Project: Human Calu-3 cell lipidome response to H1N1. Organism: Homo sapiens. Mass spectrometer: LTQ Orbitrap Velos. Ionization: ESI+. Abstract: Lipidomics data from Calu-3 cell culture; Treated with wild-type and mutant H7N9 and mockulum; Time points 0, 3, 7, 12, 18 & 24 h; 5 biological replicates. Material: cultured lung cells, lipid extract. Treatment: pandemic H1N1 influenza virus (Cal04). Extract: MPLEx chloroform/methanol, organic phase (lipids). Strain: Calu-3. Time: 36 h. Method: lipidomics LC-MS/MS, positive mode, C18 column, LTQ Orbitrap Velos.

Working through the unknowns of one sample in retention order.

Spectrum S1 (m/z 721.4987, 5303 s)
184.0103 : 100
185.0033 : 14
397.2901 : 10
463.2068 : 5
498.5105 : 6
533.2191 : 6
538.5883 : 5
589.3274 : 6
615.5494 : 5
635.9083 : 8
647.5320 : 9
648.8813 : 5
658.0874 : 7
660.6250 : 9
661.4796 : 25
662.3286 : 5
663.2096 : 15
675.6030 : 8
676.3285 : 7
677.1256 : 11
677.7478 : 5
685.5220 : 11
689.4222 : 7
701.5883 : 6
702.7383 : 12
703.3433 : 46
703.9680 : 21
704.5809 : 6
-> Neutral losses: HCl to 685.5220, C2H4O2 to 661.4796.

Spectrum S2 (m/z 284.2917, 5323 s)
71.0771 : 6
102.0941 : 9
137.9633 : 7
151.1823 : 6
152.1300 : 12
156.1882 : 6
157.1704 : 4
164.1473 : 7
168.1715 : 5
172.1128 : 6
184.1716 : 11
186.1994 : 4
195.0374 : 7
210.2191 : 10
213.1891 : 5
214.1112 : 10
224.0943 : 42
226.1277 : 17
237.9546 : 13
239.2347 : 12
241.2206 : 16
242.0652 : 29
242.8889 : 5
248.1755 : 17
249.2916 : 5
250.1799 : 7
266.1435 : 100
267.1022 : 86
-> Neutral losses: C2H7N to 239.2347.

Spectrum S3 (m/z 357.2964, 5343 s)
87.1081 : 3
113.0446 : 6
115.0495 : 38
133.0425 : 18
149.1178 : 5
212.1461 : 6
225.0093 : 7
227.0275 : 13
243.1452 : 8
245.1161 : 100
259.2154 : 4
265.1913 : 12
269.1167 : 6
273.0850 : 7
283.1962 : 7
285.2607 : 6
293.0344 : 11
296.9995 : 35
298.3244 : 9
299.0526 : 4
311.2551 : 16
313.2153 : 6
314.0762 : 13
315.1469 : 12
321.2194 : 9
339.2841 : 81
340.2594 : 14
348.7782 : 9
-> Neutral losses: C2H6O to 311.2551. Fragments with one fitting formula: 115.0495 C4H7N2O2+.

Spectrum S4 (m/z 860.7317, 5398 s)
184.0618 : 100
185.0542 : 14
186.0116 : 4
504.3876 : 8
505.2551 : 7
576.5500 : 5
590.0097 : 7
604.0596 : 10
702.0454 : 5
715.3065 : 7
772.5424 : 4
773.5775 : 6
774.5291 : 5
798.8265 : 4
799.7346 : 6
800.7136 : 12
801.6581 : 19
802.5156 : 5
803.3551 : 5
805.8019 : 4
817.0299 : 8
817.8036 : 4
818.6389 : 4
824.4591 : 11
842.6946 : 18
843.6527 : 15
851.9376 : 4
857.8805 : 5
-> Neutral losses: C3H9N to 801.6581, C2H4O2 to 800.7136.
